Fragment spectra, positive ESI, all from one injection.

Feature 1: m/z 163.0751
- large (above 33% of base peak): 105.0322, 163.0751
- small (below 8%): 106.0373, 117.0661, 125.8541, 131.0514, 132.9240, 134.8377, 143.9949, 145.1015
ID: C10H11O2+; most likely C10H10O2 as [M+H]+. No structure assigned. This scan alone may not settle the call. RT 243 s.
Chance of each structure for C10H10O2 [M+H]+: Benzoylacetone, CC(=O)CC(=O)c1ccccc1 (0.48); Allyl benzoate, C=CCOC(=O)c1ccccc1 (0.09); other (0.43)
Annotated peaks: m/z 163.0751 C10H11O2+ (precursor); m/z 105.0322 C7H5O+ loss of C3H6O

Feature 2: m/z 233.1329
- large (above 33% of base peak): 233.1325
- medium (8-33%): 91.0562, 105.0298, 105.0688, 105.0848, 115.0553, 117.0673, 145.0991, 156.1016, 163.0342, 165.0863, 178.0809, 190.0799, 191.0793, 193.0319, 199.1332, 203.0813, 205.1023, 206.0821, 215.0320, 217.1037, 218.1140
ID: Best ion formula, uncertain: C18H17+. The call may need more than this one scan. RT 248 s.

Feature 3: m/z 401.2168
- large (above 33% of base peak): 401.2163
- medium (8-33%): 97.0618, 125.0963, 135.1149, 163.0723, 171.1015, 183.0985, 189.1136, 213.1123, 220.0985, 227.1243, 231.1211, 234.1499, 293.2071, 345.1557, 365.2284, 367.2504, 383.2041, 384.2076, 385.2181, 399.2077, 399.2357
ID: Best ion formula, uncertain: C20H33O8+. Much of the strong signal is not assigned to this ion. RT 249 s.

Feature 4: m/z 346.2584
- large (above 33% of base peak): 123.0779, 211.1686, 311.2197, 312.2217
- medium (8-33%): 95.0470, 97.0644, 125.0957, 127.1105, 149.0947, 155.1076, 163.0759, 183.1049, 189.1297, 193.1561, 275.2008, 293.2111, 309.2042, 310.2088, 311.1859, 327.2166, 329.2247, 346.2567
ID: Ion formula C18H36NO5+; adduct and structure open. This scan alone may not settle the call. RT 233 s.

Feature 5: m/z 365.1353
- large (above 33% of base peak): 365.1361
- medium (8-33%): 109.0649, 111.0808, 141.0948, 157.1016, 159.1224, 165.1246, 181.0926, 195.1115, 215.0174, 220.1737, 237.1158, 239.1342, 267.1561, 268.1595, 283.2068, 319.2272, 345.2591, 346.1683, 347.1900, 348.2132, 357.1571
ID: Best ion formula, uncertain: C20H22NaO5+. Another ion of the same compound would help confirm this. RT 248 s.

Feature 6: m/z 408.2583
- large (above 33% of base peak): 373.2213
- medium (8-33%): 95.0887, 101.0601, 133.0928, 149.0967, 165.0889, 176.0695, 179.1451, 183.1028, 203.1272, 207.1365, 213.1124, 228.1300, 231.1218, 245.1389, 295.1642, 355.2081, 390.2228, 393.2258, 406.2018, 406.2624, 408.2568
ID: Best ion formula, uncertain: C20H36F2NO5+. This scan alone may not settle the call. RT 242 s.

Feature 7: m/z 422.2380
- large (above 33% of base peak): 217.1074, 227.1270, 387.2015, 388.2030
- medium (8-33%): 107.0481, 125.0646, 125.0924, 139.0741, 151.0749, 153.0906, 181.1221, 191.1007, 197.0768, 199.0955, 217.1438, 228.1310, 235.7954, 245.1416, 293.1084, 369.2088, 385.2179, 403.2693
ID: Best ion formula, uncertain: C19H36NO9+. Another ion of the same compound would help confirm this. RT 238 s.
Annotated peaks: m/z 387.2015 C19H31O8+ loss of H2O + NH3; m/z 369.2088 C16H33O9+ loss of C3H3N; m/z 227.1270 C12H19O4+; m/z 217.1438 C11H21O4+; m/z 217.1074 C10H17O5+; m/z 199.0955 C10H15O4+; m/z 181.1221 C11H17O2+; m/z 153.0906 C9H13O2+; m/z 151.0749 C9H11O2+; m/z 139.0741 C8H11O2+; m/z 107.0481 C7H7O+

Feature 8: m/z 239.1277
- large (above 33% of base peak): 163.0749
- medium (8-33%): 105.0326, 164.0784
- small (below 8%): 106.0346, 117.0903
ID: C13H19O4+; most likely C13H18O4 as [M+H]+. No structure assigned. Likely class: Benzene and substituted derivatives. This scan alone may not settle the call. RT 243 s.
Chance of each structure for C13H18O4 [M+H]+: 1-(2-hydroxypropoxy)propan-2-yl benzoate, CC(O)COCC(C)OC(=O)c1ccccc1 (0.17); 1-(1-hydroxypropan-2-yloxy)propan-2-yl benzoate, CC(CO)OCC(C)OC(=O)c1ccccc1 (0.08); 2-(2-hydroxypropoxy)propyl benzoate, CC(O)COC(C)COC(=O)c1ccccc1 (0.08); 3-(3-hydroxypropoxy)propyl benzoate, O=C(OCCCOCCCO)c1ccccc1 (0.05); 2-(1-hydroxypropan-2-yloxy)propyl benzoate, CC(CO)OC(C)COC(=O)c1ccccc1 (0.04); other (0.58)
Annotated peaks: m/z 163.0749 C10H11O2+ loss of C3H8O2; m/z 117.0903 C6H13O2+; m/z 105.0326 C7H5O+

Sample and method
Organism or sample type: Homo sapiens
Instrument: maXis
Study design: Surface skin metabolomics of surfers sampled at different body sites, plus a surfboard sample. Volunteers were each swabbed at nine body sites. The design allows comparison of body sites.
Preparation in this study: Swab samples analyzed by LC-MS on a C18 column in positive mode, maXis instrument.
Method: C18 column, positive mode, maXis
Material: skin swab, navel
Project: Surferbiome London
Tags: surferbiome, american gut
